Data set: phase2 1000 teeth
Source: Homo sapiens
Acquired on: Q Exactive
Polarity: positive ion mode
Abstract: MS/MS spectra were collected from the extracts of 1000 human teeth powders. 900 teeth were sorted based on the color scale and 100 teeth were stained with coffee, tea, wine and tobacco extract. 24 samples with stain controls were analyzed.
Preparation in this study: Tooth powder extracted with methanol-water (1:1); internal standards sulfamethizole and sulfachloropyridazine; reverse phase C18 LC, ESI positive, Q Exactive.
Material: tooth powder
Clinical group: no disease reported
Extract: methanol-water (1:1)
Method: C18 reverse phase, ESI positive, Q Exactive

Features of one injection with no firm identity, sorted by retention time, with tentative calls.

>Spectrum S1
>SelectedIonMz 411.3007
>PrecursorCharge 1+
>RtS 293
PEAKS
411.3014=6 [C26H39N2O2+ (precursor)]
249.1965=21 [C15H25N2O+]
220.1700=6 [C14H22NO+]
206.1543=27 [C13H20NO+]
192.1385=16 [C12H18NO+]
163.1120=100 [C11H15O+]
135.0808=1
87.0918=1
END
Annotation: [M+H]+ of C26H38N2O2; a weak lead is Cc1cc(CN2CCCN(Cc3cc(C)cc(C(C)C)c3O)C2)c(O)c(C(C)C)c1 or something close to it. Estimated probability 0.51.
Candidates for C26H38N2O2 [M+H]+, with the chance of each: Cc1cc(CN2CCCN(Cc3cc(C)cc(C(C)C)c3O)C2)c(O)c(C(C)C)c1 0.34; CC(C)(C)c1ccc(O)c(CN2CCCN(Cc3cc(C(C)(C)C)ccc3O)C2)c1 0.17; Cc1c(C)c(CN2CCCN(Cc3c(C)c(C)c(O)c(C)c3C)C2)c(C)c(C)c1O 0.07; Cc1cc(CN2CCCN(Cc3cc(C)c(O)c(C(C)C)c3)C2)cc(C(C)C)c1O 0.05; something else 0.37

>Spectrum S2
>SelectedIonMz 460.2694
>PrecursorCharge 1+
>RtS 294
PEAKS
415.2116=3
281.1385=10 [C15H21O5+]
263.1288=2
163.1122=3
147.1171=24 [C11H15+]
147.0656=3
135.0806=34 [C9H11O+]
133.0650=44 [C9H9O+]
129.0548=4
119.0858=100 [C9H11+]
113.0600=2
111.0443=3
107.0857=9 [C8H11+]
83.0495=2
END
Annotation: Ion C26H38NO6+, likely [M+NH4]+ of C26H34O6; structure open. A better scan would help confirm this. Estimated probability 0.76.

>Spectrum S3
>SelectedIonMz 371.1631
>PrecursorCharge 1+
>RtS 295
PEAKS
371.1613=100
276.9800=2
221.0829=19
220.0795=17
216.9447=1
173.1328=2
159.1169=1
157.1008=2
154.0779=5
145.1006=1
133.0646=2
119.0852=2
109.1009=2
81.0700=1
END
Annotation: Reads as siloxane background ion. Estimated probability 0.95.
